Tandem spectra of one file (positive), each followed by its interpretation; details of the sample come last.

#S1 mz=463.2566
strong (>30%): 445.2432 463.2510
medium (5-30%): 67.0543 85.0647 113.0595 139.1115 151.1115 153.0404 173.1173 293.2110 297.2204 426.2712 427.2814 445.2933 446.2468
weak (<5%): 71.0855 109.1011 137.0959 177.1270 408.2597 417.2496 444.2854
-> Fragments with one fitting formula: 173.1173 C9H17O3+, 151.1115 C10H15O+, 139.1115 C9H15O+, 113.0595 C6H9O2+, 85.0647 C5H9O+, 67.0543 C5H7+. RT 278 s.

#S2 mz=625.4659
strong (>30%): 67.0542 [C5H7+] 71.0855 [C5H11+] 81.0698 [C6H9+] 83.0854 [C6H11+] 93.0697 [C7H9+] 95.0854 [C7H11+] 97.1011 [C7H13+] 99.0803 [C6H11O+] 107.0854 [C8H11+] 109.1010 [C8H13+] 121.1010 125.0960 [C8H13O+] 173.1169 [C9H17O3+] 189.1119 [C9H17O4+] 249.1067 277.2157 [C18H29O2+] 295.2262 [C18H31O3+] 337.1588 369.1852 563.2761 589.4450 [C36H61O6+ loss of 2 H2O] 595.3029
-> Composition C36H65O8+; not identified further. A better scan would help confirm this. RT 279 s.

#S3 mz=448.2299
strong (>30%): 388.2086 [C20H31NNaO5+ loss of C2H4O2] 448.2291 [precursor]
medium (5-30%): 137.0456 386.2680 392.0655 404.2035 [C20H31NNaO6+ loss of C2H4O]
weak (<5%): 120.0441 [C7H6NO+] 178.0835 [C8H13NNaO2+] 336.0030 344.1823 [C18H27NNaO4+ loss of C4H8O3] 345.0163 387.2709 389.2118 393.0687
-> Ion formula probably C22H35NNaO7+. RT 280 s.

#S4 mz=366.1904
strong (>30%): 81.0698 [C6H9+] 95.0490 [C6H7O+] 95.0854 [C7H11+] 107.0854 [C8H11+] 109.1011 [C8H13+] 119.0853 [C9H11+] 121.1010 123.0438 [C7H7O2+] 141.0544 [C7H9O3+] 174.0547 [C10H8NO2+ loss of C9H20O4] 175.0751 [C11H11O2+ loss of C8H17NO4] 189.1638 [C14H21+ loss of C5H7NO6] 286.1436 [C17H20NO3+ loss of C2H8O3] 294.1485 [C19H20NO2+ loss of H8O4] 304.1542 [C17H22NO4+ loss of C2H6O2] 312.1594 [C19H22NO3+ loss of 3 H2O] 322.1642 [C17H24NO5+ loss of C2H4O] 329.2098 330.1692 [C19H24NO4+ loss of 2 H2O] 330.2112 347.2197 348.2177
-> C19H28NO6+; most likely C19H27NO6 as [M+H]+. No structure assigned. RT 284 s.

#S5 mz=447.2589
strong (>30%): 137.0456 [C5H5N4O+]
medium (5-30%): 109.1010 [C8H13+] 139.1115 [C9H15O+] 151.1115 [C10H15O+] 173.1171 [C9H17O3+] 293.2105 [C18H29O3+ loss of C5H6N4O2] 392.0656 415.1718 447.2578 [precursor]
-> Ion formula probably C23H35N4O5+. Another ion of the same compound would help confirm this. RT 293 s.

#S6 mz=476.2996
strong (>30%): 120.0806 [C8H10N+] 139.1115 [C9H15O+] 166.0857 [C9H12NO2+] 304.1900 [C18H26NO3+ loss of C9H16O3] 458.2930 476.3031 [precursor]
medium (5-30%): 67.0542 [C5H7+] 81.0698 [C6H9+] 85.0647 [C5H9O+] 91.0541 [C7H7+] 95.0853 [C7H11+] 109.1010 [C8H13+] 113.0595 [C6H9O2+] 173.1172 [C9H17O3+] 258.1846 [C17H24NO+] 281.1545 286.1794 [C18H24NO2+ loss of C9H18O4] 293.2111 [C18H29O3+ loss of C9H13NO3] 321.1680 [C18H25O5+ loss of C9H17NO] 376.2103 [C21H30NO5+ loss of C6H12O] 440.2848 459.2782
-> C27H42NO6+; most likely C27H41NO6 as [M+H]+. No structure assigned. RT 295 s.

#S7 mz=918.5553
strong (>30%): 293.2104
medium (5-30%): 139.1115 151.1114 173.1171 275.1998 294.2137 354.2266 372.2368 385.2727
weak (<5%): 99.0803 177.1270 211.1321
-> Fragments with one fitting formula: 173.1171 C9H17O3+, 151.1114 C10H15O+, 139.1115 C9H15O+. RT 296 s.

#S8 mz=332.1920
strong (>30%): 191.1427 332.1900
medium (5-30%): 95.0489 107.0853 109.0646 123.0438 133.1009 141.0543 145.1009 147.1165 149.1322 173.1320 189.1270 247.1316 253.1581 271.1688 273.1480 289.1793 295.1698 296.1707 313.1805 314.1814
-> Neutral losses: H2O to 314.1814, 2 H2O to 296.1707. Fragments with one fitting formula: 123.0438 C7H7O2+, 109.0646 C7H9O+, 107.0853 C8H11+, 95.0489 C6H7O+. RT 298 s.

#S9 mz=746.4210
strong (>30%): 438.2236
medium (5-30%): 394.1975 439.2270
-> Candidate ion formulas, none certain: C39H60N3O11+ (score 0.15, explains 100%). RT 305 s.

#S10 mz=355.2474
strong (>30%): 67.0542 [C5H7+] 81.0698 [C6H9+] 93.0697 [C7H9+] 95.0854 [C7H11+] 109.1010 [C8H13+] 121.1010 137.0959 [C9H13O+] 151.1115 [C10H15O+] 177.1270 [C12H17O+ loss of C8H18O4] 277.2157 [C18H29O2+ loss of C2H6O3] 293.2101 [C18H29O3+ loss of C2H6O2] 294.2068 295.2277
medium (5-30%): 69.0698 [C5H9+] 71.0855 [C5H11+] 97.1010 [C7H13+] 107.0853 [C8H11+] 135.1166 [C10H15+] 139.1115 [C9H15O+] 149.1322 [C11H17+] 173.1173 [C9H17O3+ loss of C11H18O2] 249.2206 [C17H29O+ loss of C3H6O4]
-> C20H35O5+; most likely C20H34O5 as [M+H]+. No structure assigned. RT 309 s.

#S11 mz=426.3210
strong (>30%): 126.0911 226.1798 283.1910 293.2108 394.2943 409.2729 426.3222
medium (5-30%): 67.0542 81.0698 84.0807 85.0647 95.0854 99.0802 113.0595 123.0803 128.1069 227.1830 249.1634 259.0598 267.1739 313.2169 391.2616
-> Neutral losses: CH4O to 394.2943. Fragments with one fitting formula: 128.1069 C7H14NO+, 126.0911 C7H12NO+, 123.0803 C8H11O+, 113.0595 C6H9O2+, 99.0802 C6H11O+, 95.0854 C7H11+, 85.0647 C5H9O+, 84.0807 C5H10N+, 81.0698 C6H9+, 67.0542 C5H7+. Commonly read as 84.0807 (lysine or pipecolate immonium), though other structures fit. RT 311 s.

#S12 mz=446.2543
strong (>30%): 276.1262 [C18H16N2O+•] 392.2210 [C23H28N4O2+•] 409.2723 410.2309 427.2844 428.2423 [C26H30N5O+ loss of H2O] 446.2529 [precursor]
medium (5-30%): 85.0647 [C5H9O+] 95.0854 [C7H11+] 97.0647 [C6H9O+] 113.0595 [C6H9O2+] 153.0405 [C5H5N4O2+] 230.1207 267.1740 [C19H23O+ loss of C7H9N5O] 290.1825 297.2205 [C21H29O+ loss of C5H3N5O] 364.2265 [C24H30NO2+ loss of C2H2N4] 391.2630 410.2770 414.2301 428.2882 429.2471
-> Ion formula probably C26H32N5O2+. RT 311 s.

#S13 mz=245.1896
strong (>30%): 145.1009 [C11H13+ loss of C6H12O] 187.1478 [C14H19+ loss of C3H6O] 227.1789 [C17H23+ loss of H2O] 245.1895 [precursor]
medium (5-30%): 67.0542 [C5H7+ loss of C12H18O] 81.0697 [C6H9+ loss of C11H16O] 91.0540 [C7H7+ loss of C10H18O] 93.0697 [C7H9+ loss of C10H16O] 95.0853 [C7H11+ loss of C10H14O] 105.0697 [C8H9+ loss of C9H16O] 107.0853 [C8H11+ loss of C9H14O] 119.0853 [C9H11+ loss of C8H14O] 121.1009 131.0853 [C10H11+ loss of C7H14O] 133.1009 147.1165 [C11H15+ loss of C6H10O] 157.1009 [C12H13+ loss of C5H12O] 159.1164 [C12H15+ loss of C5H10O] 171.1165 [C13H15+ loss of C4H10O] 185.1322 [C14H17+ loss of C3H8O] 188.1511 199.1478 [C15H19+ loss of C2H6O]
-> A weak lead: FA 17:4, C17H26O2, [M+H-H2O]+. RT 312 s.

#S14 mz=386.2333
strong (>30%): 126.0217 [C2H8NO3S+] 261.2208 [C18H29O+ loss of C2H7NO3S]
medium (5-30%): 67.0542 [C5H7+] 81.0698 [C6H9+] 93.0697 [C7H9+] 95.0854 [C7H11+] 107.0853 [C8H11+] 109.1010 [C8H13+] 121.1009 123.1165 [C9H15+] 131.0852 [C10H11+] 135.1166 [C10H15+] 145.1009 [C11H13+] 149.1322 [C11H17+] 159.1165 [C12H15+] 161.1322 [C12H17+] 163.1478 [C12H19+] 173.1320 [C13H17+] 243.2103 [C18H27+ loss of C2H9NO4S] 367.2627 368.1850 386.2345 [precursor]
-> A weak lead: FA 18:3 amide of taurine, C20H35NO4S, [M+H]+. RT 315 s.

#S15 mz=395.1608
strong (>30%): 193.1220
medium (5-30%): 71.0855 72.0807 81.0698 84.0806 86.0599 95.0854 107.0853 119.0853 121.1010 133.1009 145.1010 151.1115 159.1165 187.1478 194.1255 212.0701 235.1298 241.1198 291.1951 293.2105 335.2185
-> Fragments with one fitting formula: 159.1165 C12H15+, 151.1115 C10H15O+, 145.1010 C11H13+, 119.0853 C9H11+, 107.0853 C8H11+, 95.0854 C7H11+, 86.0599 C4H8NO+, 84.0806 C5H10N+, 81.0698 C6H9+, 72.0807 C4H10N+, 71.0855 C5H11+. RT 319 s.

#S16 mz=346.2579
strong (>30%): 109.1010 [C8H13+] 329.2102
medium (5-30%): 67.0542 [C5H7+] 81.0697 [C6H9+] 95.0489 [C6H7O+] 95.0853 [C7H11+] 105.0697 [C8H9+] 107.0853 [C8H11+] 119.0853 [C9H11+] 123.0437 [C7H7O2+] 133.1009 141.0544 [C7H9O3+] 145.1008 [C11H13+] 147.1165 [C11H15+ loss of C7H21NO5] 187.1478 [C14H19+ loss of C4H17NO5] 189.1634 [C14H21+ loss of C4H15NO5] 201.1632 [C15H21+ loss of C3H15NO5] 221.1166 247.1321 273.1479 293.1863 311.1989
-> C18H36NO5+; most likely C18H32O5 as [M+NH4]+. No structure assigned. RT 324 s.

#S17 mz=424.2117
strong (>30%): 148.0036 424.2107 [precursor]
medium (5-30%): 57.0337 [C3H5O+] 71.0855 [C5H11+] 81.0698 [C6H9+] 83.0853 [C6H11+] 94.0286 [C5H4NO+] 95.0854 [C7H11+] 99.0803 [C6H11O+] 107.0853 [C8H11+] 109.1010 [C8H13+] 121.1009 137.1322 [C10H17+] 157.1220 [C9H17O2+] 208.0755 236.1066 [C11H19NNaOS+ loss of C9H16O4] 299.1971 [C18H28NaO2+ loss of C2H7NO3S] 332.1636 350.1740 368.1849 [C17H31NNaO4S+ loss of C3H4O] 383.2199 406.2005 [C20H33NNaO4S+ loss of H2O]
-> Ion formula probably C20H35NNaO5S+. RT 328 s.

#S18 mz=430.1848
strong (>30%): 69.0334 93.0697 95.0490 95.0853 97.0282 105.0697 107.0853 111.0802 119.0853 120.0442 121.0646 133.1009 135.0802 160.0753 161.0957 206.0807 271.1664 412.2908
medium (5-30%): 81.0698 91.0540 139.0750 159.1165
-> Candidate ion formulas, none certain: C23H28NO7+ (score 0.77, explains 91%). Assuming C23H28NO7+: main product ions: 206.0807 C11H12NO3+, 161.0957 C11H13O+, 160.0753 C10H10NO+, 159.1165 C12H15+, 139.0750 C8H11O2+, 135.0802 C9H11O+, 121.0646 C8H9O+, 120.0442 C7H6NO+, 119.0853 C9H11+, 111.0802 C7H11O+, 107.0853 C8H11+, 105.0697 C8H9+, 97.0282 C5H5O2+, 95.0853 C7H11+, 95.0490 C6H7O+, 93.0697 C7H9+, 91.0540 C7H7+, 81.0698 C6H9+, 69.0334 C4H5O+. RT 331 s.

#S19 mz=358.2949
strong (>30%): 60.0445 [C2H6NO+] 67.0542 [C5H7+] 81.0697 [C6H9+] 95.0489 [C6H7O+] 95.0853 [C7H11+] 107.0853 [C8H11+] 109.1010 [C8H13+] 123.0800 [C8H11O+] 177.0881 340.1961 340.2837 [C20H38NO3+ loss of H2O]
medium (5-30%): 69.0699 [C5H9+] 83.0854 [C6H11+] 93.0697 [C7H9+] 109.0646 [C7H9O+] 121.1009 123.0437 [C7H7O2+] 145.1009 [C11H13+] 207.0983 280.2632 [C18H34NO+ loss of C2H6O3] 322.2727 [C20H36NO2+ loss of 2 H2O] 340.1544
-> Ion formula probably C20H40NO4+. RT 333 s.

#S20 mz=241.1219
strong (>30%): 199.1154 241.1217 [precursor]
medium (5-30%): 171.1164 [C13H15+ loss of C3H2O2] 173.1322 185.0959 [C13H13O+ loss of C3H4O] 185.1320 [C14H17+ loss of C2O2] 195.1166 [C15H15+ loss of CH2O2] 198.1119 199.1449 200.1172 208.0877 [C15H12O+•] 211.1111 [C15H15O+ loss of CH2O] 213.1268 [C15H17O+ loss of CO] 223.1114 [C16H15O+ loss of H2O] 224.0700 226.0983 [C15H14O2+•]
weak (<5%): 71.0855 [C5H11+ loss of C11H6O2] 81.0697 [C6H9+ loss of C10H8O2] 99.0802 [C6H11O+ loss of C10H6O] 131.0852 [C10H11+ loss of C6H6O2] 143.0851 [C11H11+ loss of C5H6O2] 223.1685
-> C16H17O2+; most likely C16H16O2 as [M+H]+. No structure assigned. RT 337 s.

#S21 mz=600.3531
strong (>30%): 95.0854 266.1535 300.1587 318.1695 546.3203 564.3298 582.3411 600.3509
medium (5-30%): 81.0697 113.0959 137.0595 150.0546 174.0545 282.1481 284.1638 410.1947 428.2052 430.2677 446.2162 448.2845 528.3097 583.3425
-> Neutral losses: 3 H2O to 546.3203. Candidate ion formulas, none certain: C34H50NO8+ (score 0.81, explains 92%). Assuming C34H50NO8+: main product ions: 582.3411 C34H48NO7+, 564.3298 C34H46NO6+, 546.3203 C34H44NO5+, 528.3097 C34H42NO4+, 448.2845 C29H38NO3+, 446.2162 C24H32NO7+, 428.2052 C24H30NO6+, 410.1947 C24H28NO5+, 318.1695 C18H24NO4+, 300.1587 C18H22NO3+, 284.1638 C18H22NO2+, 282.1481 C18H20NO2+, 266.1535 C18H20NO+, 174.0545 C10H8NO2+, 150.0546 C8H8NO2+, 137.0595 C8H9O2+, 113.0959 C7H13O+, 95.0854 C7H11+, 81.0697 C6H9+. RT 351 s.

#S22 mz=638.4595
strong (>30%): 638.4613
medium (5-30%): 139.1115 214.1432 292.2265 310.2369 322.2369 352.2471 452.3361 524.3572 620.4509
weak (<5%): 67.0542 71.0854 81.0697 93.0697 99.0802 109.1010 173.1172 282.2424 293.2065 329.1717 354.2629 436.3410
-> Candidate ion formulas, none certain: C36H64NO8+ (score 0.71, explains 92%). Top candidate: [M+H]+ of C36H63NO8. Assuming C36H64NO8+: peaks explained: 620.4509 C36H62NO7+, 524.3572 C29H50NO7+, 452.3361 C26H46NO5+, 436.3410 C26H46NO4+, 354.2629 C20H36NO4+, 352.2471 C20H34NO4+, 322.2369 C19H32NO3+, 310.2369 C18H32NO3+, 292.2265 C18H30NO2+, 282.2424 C17H32NO2+, 214.1432 C11H20NO3+, 173.1172 C9H17O3+, 139.1115 C9H15O+, 109.1010 C8H13+, 99.0802 C6H11O+, 93.0697 C7H9+, 81.0697 C6H9+, 71.0854 C5H11+, 67.0542 C5H7+. RT 356 s.

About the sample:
Sample origin: Alternaria
Mass spectrometer: Q Exactive
Time: 3 weeks
Extract: ethyl acetate
Method: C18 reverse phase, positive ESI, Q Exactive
Material: fungal culture extract
Study: Chemical and Genetic Fungal Diversity
